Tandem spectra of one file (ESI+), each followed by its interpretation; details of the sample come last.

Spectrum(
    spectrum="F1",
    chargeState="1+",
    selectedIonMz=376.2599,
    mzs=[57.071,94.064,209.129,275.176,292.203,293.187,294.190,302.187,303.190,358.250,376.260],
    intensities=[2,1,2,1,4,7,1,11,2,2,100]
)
Precursor loses H2O to 358.250. Assigned ions: 302.187 C17H24N3O2+, 293.187 C16H25N2O3+, 292.203 C16H26N3O2+. [M+H]+ of C21H33N3O3, probably CC(C)(C)C(=O)Nc1cc(NC(=O)C(C)(C)C)cc(NC(=O)C(C)(C)C)c1. Likely class: Benzene and substituted derivatives. Estimated probability 0.76. Retention time: 573 s.
Possible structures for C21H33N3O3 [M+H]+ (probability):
  CC(C)(C)C(=O)Nc1cc(NC(=O)C(C)(C)C)cc(NC(=O)C(C)(C)C)c1, p=0.76
  none of these, p=0.24

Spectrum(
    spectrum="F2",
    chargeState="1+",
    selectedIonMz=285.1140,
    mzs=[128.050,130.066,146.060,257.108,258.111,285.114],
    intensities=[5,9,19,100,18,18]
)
Ion formula probably C18H13N4+. Retention time: 580 s.

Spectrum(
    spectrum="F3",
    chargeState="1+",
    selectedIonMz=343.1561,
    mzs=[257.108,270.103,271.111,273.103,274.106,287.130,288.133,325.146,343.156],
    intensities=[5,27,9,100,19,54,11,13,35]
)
Precursor loses H2O to 325.146. Tentative formulas, best first: C21H19N4O+, score 0.17; C18H25ClN2NaO+, score 0.14. Retention time: 581 s.

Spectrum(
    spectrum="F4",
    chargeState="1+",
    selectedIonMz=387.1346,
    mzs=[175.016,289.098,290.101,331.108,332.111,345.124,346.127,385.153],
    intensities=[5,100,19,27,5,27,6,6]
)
Precursor loses C2H2O to 345.124. Tentative formulas, best first: C14H29O8P2+, score 0.35; C15H23N4O6S+, score 0.11. Retention time: 582 s.

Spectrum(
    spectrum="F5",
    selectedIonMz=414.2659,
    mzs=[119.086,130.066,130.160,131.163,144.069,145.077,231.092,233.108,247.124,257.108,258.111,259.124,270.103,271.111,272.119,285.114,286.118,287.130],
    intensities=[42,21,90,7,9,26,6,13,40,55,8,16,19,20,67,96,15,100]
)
Fragments with one fitting formula: 145.077 C9H9N2+, 130.160 C8H20N+, 119.086 C9H11+. Retention time: 582 s.

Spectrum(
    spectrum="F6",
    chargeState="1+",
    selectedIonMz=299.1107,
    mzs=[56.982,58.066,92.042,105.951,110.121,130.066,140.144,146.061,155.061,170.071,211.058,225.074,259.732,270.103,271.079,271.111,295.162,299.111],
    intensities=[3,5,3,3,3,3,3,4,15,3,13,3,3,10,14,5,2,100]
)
Precursor loses C2H4 to 271.079. Fragment formulas: 271.079 C10H16NaO7+, 225.074 C9H14NaO5+, 211.058 C8H12NaO5+. The ion is C12H20NaO7+. Retention time: 583 s.

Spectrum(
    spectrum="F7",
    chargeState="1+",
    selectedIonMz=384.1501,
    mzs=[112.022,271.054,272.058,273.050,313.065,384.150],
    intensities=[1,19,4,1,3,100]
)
Unknown. Retention time: 585 s.

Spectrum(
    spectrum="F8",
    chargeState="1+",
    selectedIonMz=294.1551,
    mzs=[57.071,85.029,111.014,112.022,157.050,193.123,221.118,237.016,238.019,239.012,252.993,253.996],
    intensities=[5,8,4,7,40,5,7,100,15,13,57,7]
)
The ion is C12H24NO7+. This scan alone may not settle the call. Some main peaks are unassigned, so the spectrum may be mixed. Retention time: 585 s.

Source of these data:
Source: Homo sapiens
Acquired on: Q Exactive
Sample metadata: material: cultured cells
Study: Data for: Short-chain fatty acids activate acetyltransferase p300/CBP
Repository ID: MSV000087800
